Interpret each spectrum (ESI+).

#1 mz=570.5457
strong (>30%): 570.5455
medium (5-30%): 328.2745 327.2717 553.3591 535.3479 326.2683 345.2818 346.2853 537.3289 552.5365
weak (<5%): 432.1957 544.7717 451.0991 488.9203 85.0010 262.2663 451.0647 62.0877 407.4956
Composition C35H72NO4+; not identified further. This scan alone may not settle the call. Observed at 8.7 min.

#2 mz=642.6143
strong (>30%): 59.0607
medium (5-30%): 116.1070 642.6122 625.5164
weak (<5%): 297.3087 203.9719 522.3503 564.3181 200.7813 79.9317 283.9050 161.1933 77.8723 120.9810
By mass alone: 116.1070 C6H14NO+, 59.0607 C2H7N2+. Observed at 8.7 min.

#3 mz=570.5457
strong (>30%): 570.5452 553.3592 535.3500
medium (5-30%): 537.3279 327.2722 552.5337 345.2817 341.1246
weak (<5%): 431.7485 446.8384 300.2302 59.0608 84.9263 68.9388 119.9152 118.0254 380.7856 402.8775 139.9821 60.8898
Composition C35H72NO4+; not identified further. This scan alone may not settle the call. Observed at 8.7 min.

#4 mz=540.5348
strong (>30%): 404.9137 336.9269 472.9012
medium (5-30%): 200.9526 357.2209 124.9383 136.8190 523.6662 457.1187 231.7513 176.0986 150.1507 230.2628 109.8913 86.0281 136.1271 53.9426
Likely inorganic or metal-containing ion. (p = 0.80). Observed at 8.7 min.

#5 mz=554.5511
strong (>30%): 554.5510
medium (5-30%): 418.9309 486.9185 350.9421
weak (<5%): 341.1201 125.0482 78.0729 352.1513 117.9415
Likely inorganic or metal-containing ion. (p = 0.80). Observed at 8.7 min.

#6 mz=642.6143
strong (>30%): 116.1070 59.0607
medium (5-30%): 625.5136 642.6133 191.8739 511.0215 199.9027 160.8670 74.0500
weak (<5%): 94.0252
By mass alone: 116.1070 C6H14NO+, 59.0607 C2H7N2+. Observed at 8.7 min.

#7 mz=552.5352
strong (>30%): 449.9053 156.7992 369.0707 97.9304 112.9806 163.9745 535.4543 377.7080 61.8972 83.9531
Likely inorganic or metal-containing ion. (p = 0.65). Observed at 8.8 min.

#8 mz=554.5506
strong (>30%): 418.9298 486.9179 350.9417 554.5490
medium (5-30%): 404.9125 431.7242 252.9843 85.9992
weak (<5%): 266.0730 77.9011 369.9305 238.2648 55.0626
Likely inorganic or metal-containing ion. (p = 0.80). Observed at 8.8 min.

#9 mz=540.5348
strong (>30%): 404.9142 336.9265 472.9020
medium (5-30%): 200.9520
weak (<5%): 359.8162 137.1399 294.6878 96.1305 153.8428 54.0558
Likely inorganic or metal-containing ion. (p = 0.80). Observed at 8.8 min.

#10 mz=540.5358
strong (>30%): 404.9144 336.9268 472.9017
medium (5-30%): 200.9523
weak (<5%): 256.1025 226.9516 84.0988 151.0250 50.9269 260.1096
Likely inorganic or metal-containing ion. (p = 0.80). Observed at 8.8 min.

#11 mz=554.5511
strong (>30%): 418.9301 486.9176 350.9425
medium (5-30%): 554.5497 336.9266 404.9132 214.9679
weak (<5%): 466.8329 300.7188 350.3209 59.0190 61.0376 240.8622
Likely inorganic or metal-containing ion. (p = 0.80). Observed at 8.8 min.

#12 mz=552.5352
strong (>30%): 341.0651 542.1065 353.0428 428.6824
Best ion formula, uncertain: C35H70NO3+. Observed at 8.8 min.

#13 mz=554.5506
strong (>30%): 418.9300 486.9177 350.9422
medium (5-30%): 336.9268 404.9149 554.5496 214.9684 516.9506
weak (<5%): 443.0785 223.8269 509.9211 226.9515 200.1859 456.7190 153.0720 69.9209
Likely inorganic or metal-containing ion. (p = 0.80). Observed at 8.8 min.

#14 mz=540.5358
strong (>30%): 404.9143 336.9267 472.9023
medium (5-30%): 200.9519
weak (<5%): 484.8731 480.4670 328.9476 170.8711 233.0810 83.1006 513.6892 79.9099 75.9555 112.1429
Likely inorganic or metal-containing ion. (p = 0.80). Observed at 8.8 min.

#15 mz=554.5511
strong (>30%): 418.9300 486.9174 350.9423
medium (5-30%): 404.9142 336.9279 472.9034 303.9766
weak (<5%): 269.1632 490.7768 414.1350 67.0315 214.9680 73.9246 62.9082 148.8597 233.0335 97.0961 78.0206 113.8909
Likely inorganic or metal-containing ion. (p = 0.80). Observed at 8.8 min.

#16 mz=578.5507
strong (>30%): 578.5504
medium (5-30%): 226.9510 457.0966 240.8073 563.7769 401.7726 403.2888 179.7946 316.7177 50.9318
Likely inorganic or metal-containing ion. (p = 0.65). Observed at 8.9 min.

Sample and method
Organism listed for the study: Bacteroidetes
Acquired on: Q Exactive
Preparation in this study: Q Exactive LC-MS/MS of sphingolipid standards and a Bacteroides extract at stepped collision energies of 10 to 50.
Method: MS/MS collision energy 10
Genotype: wild type
Title: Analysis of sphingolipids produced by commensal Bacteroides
